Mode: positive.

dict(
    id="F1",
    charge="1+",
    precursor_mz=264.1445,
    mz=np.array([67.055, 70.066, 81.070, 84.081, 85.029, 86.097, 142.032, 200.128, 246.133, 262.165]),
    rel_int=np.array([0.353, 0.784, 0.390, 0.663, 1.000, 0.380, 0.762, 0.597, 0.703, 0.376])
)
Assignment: Likely formula C11H21NO6 ([M+H]+, ion C11H22NO6+). Estimated probability 0.76. tR 0.6 min.
Assigned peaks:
- m/z 67.055 C5H7+
- m/z 70.066 C4H8N+
- m/z 81.070 C6H9+
- m/z 84.081 C5H10N+
- m/z 85.029 C4H5O2+
- m/z 86.097 C5H12N+
- m/z 200.128 C10H18NO3+ loss of CH2O2 + H2O
- m/z 246.133 C11H20NO5+ loss of H2O

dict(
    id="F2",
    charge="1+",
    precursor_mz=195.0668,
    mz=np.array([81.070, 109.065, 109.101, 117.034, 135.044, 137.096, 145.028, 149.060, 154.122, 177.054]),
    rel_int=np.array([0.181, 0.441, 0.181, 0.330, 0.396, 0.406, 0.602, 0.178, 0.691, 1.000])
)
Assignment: Tentative composition C10H11O4+. Estimated probability 0.80. tR 2.4 min.
Assigned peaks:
- m/z 81.070 C6H9+
- m/z 109.065 C7H9O+ loss of C3H2O3
- m/z 117.034 C8H5O+ loss of C2H6O3
- m/z 135.044 C8H7O2+ loss of C2H4O2
- m/z 145.028 C9H5O2+ loss of CH6O2
- m/z 149.060 C9H9O2+ loss of CH2O2
- m/z 177.054 C10H9O3+ loss of H2O

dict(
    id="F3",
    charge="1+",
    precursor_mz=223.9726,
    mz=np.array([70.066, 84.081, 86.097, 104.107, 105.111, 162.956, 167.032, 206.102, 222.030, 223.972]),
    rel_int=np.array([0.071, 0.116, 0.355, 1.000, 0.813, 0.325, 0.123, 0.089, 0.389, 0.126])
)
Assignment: No confident formula. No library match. tR 0.3 min.

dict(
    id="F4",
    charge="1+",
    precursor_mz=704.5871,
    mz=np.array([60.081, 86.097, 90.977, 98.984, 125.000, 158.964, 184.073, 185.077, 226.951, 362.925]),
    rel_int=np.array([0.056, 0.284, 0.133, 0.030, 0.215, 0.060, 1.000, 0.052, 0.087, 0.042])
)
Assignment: By mass alone: 86.097 C5H12N+, 60.081 C3H10N+. No confident formula. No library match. tR 5.6 min.

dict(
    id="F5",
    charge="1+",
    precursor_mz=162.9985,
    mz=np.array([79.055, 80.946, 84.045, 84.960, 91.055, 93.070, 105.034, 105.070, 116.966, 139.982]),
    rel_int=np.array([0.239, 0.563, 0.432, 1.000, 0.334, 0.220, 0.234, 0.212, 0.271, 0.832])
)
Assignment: Likely inorganic or metal-containing ion. A better scan would help confirm this. Estimated probability 0.78. tR 7.5 min.

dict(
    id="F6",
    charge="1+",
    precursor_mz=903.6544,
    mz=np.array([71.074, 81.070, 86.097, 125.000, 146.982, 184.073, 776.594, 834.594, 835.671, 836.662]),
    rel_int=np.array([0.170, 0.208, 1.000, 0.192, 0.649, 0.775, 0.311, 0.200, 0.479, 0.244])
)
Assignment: By mass alone: 86.097 C5H12N+, 81.070 C6H9+. No confident formula. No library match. tR 5.6 min.

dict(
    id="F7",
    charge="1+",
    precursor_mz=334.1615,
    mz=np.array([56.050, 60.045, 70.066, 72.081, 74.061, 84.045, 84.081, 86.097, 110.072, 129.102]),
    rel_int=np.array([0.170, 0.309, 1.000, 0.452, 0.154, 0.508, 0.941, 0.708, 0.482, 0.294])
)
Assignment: Likely formula C13H23N3O7 ([M+H]+, ion C13H24N3O7+). Estimated probability 0.89. tR 0.6 min.
Assigned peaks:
- m/z 56.050 C3H6N+
- m/z 60.045 C2H6NO+
- m/z 70.066 C4H8N+
- m/z 72.081 C4H10N+
- m/z 74.061 C3H8NO+
- m/z 84.045 C4H6NO+
- m/z 84.081 C5H10N+
- m/z 86.097 C5H12N+
- m/z 110.072 C5H8N3+
- m/z 129.102 C6H13N2O+

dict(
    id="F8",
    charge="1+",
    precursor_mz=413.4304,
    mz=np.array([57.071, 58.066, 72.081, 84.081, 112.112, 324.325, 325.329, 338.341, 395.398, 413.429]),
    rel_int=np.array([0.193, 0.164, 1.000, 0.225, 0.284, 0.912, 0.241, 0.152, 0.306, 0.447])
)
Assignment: By mass alone: 112.112 C7H14N+, 84.081 C5H10N+, 72.081 C4H10N+, 58.066 C3H8N+, 57.071 C4H9+. No confident formula. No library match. tR 5.7 min.

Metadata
Species: Mus musculus
Mass spectrometer: Q Exactive Plus
Time: 10 days of treatment
Intestine segment position: B
Material: large intestine tissue
Treatment: carnitine
Health: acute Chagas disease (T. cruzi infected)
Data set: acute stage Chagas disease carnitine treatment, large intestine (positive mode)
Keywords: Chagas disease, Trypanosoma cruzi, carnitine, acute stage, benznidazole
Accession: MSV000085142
